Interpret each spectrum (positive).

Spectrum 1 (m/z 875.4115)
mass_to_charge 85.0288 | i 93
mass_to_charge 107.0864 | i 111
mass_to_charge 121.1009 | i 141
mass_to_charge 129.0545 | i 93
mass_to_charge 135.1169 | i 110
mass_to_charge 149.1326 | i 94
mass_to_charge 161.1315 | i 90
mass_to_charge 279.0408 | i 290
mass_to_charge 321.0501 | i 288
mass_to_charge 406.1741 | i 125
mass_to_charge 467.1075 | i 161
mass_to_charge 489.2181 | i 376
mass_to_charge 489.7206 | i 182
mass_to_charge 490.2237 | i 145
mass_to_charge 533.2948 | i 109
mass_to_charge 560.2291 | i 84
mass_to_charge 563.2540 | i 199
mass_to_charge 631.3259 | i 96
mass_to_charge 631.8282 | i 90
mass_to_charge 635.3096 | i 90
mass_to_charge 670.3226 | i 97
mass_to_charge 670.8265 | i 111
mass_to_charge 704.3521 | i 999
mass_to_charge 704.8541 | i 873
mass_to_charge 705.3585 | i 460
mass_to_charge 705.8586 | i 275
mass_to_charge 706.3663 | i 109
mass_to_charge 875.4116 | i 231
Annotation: Fragments with one fitting formula: 149.1326 C11H17+, 135.1169 C10H15+, 129.0545 C6H9O3+, 121.1009 C9H13+, 85.0288 C4H5O2+. No formula scored well. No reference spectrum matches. RT 352 s.

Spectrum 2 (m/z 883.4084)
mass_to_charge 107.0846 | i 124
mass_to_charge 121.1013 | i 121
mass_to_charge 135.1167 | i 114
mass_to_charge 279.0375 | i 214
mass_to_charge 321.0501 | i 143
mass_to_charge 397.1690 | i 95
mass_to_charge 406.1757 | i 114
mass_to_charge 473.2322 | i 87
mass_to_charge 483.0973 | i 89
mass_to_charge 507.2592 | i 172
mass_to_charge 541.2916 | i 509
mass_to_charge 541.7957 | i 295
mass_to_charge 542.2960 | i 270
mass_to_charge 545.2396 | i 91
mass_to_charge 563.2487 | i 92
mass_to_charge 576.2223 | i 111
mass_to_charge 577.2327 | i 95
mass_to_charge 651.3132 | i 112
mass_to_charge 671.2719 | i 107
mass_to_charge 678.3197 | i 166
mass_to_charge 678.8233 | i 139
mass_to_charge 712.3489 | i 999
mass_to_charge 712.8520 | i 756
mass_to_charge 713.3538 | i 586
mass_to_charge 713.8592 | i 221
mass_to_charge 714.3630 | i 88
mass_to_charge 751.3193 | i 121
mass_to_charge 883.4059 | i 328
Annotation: Fragments with one fitting formula: 135.1167 C10H15+, 121.1013 C9H13+. No formula scored well. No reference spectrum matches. RT 349 s.

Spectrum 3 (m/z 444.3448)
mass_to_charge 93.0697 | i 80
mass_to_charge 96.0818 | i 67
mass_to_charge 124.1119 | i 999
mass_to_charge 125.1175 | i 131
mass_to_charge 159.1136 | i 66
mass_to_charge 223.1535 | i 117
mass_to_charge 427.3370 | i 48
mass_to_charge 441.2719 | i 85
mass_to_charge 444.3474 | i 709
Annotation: Fragments with one fitting formula: 124.1119 C8H14N+, 93.0697 C7H9+. No formula scored well. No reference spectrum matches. RT 374 s.

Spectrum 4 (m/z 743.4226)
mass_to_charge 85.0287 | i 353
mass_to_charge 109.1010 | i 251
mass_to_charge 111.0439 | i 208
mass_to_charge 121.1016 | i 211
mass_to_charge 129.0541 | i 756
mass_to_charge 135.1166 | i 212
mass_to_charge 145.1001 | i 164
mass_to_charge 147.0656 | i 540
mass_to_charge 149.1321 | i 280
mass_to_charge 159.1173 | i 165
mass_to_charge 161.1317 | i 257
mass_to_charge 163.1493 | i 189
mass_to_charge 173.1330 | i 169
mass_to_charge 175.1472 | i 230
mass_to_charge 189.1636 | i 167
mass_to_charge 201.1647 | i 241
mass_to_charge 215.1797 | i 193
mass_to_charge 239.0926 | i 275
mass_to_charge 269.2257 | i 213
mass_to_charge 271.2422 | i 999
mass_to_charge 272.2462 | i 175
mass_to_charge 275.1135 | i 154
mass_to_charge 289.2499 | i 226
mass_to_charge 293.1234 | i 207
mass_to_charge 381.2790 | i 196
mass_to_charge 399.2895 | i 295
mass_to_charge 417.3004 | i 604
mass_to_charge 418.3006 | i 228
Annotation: Likely formula C38H62O14 ([M+H]+, ion C38H63O14+). RT 340 s.
Peak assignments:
85.0287 C4H5O2+
109.1010 C8H13+
111.0439 C6H7O2+
121.1016 C9H13+
129.0541 C6H9O3+
135.1166 C10H15+
147.0656 C6H11O4+
149.1321 C11H17+
159.1173 C12H15+
161.1317 C12H17+
173.1330 C13H17+
175.1472 C13H19+
189.1636 C14H21+
201.1647 C15H21+
215.1797 C16H23+
269.2257 C20H29+
271.2422 C20H31+
275.1135 C12H19O7+
293.1234 C12H21O8+
381.2790 C26H37O2+
399.2895 C26H39O3+
417.3004 C26H41O4+

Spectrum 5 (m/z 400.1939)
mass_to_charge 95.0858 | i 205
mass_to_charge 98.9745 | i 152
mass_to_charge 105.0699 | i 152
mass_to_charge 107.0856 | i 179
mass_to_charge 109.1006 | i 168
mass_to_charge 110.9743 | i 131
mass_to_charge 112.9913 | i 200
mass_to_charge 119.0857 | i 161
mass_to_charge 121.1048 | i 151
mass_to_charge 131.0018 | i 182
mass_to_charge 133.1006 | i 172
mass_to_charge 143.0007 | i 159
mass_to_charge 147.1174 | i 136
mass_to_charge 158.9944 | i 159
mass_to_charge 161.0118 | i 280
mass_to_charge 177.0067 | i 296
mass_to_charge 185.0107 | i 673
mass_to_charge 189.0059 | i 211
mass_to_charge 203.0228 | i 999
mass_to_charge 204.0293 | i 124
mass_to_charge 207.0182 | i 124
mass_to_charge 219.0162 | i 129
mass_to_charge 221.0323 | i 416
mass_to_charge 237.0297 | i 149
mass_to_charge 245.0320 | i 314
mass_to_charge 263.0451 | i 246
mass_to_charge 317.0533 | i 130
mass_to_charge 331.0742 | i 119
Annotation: Fragments with one fitting formula: 147.1174 C11H15+, 133.1006 C10H13+, 119.0857 C9H11+, 109.1006 C8H13+, 107.0856 C8H11+, 105.0699 C8H9+, 95.0858 C7H11+. No formula scored well. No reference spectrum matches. RT 340 s.

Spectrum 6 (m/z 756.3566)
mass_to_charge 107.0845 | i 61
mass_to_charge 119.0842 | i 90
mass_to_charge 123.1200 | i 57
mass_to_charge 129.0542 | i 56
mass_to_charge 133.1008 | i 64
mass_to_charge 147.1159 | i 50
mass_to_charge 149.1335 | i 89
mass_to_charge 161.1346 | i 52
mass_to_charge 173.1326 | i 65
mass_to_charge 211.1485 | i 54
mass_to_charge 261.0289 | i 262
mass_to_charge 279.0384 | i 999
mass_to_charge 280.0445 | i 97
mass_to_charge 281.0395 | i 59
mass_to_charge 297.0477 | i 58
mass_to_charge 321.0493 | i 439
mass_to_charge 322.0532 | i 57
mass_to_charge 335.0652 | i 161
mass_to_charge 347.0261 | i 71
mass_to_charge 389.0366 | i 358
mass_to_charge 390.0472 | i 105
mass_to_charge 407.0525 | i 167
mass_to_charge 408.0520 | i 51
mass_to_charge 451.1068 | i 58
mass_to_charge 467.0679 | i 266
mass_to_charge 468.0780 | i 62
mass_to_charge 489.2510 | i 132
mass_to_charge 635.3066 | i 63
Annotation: Fragments with one fitting formula: 173.1326 C13H17+, 133.1008 C10H13+, 129.0542 C6H9O3+. No formula scored well. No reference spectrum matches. RT 384 s.

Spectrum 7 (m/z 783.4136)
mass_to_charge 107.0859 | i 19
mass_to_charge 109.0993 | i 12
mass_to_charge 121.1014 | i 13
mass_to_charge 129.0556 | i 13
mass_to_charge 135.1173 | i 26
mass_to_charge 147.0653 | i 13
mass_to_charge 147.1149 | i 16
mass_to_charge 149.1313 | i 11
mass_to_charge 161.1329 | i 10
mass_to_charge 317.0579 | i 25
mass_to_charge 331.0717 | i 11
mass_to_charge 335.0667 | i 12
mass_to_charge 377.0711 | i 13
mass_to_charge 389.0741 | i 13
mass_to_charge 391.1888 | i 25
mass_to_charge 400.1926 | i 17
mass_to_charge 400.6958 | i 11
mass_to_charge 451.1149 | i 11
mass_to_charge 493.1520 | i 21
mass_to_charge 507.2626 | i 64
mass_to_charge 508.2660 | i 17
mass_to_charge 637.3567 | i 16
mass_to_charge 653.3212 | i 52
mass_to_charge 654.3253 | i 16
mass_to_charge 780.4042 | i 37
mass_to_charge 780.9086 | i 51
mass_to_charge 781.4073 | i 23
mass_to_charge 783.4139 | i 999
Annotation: Best ion formula, uncertain: C38H64NaO15+. This ion alone may not settle the call. RT 342 s.

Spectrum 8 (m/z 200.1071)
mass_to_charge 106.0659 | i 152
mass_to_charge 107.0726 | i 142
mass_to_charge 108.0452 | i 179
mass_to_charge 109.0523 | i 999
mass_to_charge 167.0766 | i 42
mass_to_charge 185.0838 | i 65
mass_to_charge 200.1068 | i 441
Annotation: [M+H]+ of C13H13NO; a weak lead is 3-(4-methylanilino)phenol, Cc1ccc(Nc2cccc(O)c2)cc1 or something close to it. RT 336 s.
Peak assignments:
106.0659 C7H8N+ loss of C6H6O
107.0726 C7H9N+•
108.0452 C6H6NO+ loss of C7H8
109.0523 C6H7NO+•
200.1068 C13H14NO+ precursor

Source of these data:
Source given for the study: food metagenome
Acquired on: maXis
Study design: Global FoodOmics survey of metabolites in many fruits and vegetables, extracted with ethanol. Each run is a different food item, with no experimental treatment groups, plus blanks and a standard mix.
Preparation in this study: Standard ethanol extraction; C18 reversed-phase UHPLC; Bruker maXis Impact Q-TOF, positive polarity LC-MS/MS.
Sample metadata: extract: ethanol; method: C18 RP-UHPLC, positive mode, maXis Impact; treatment: raw; material: green chili pepper
Project: GFOP - Food - Plate12 fruit vegetable
Accession: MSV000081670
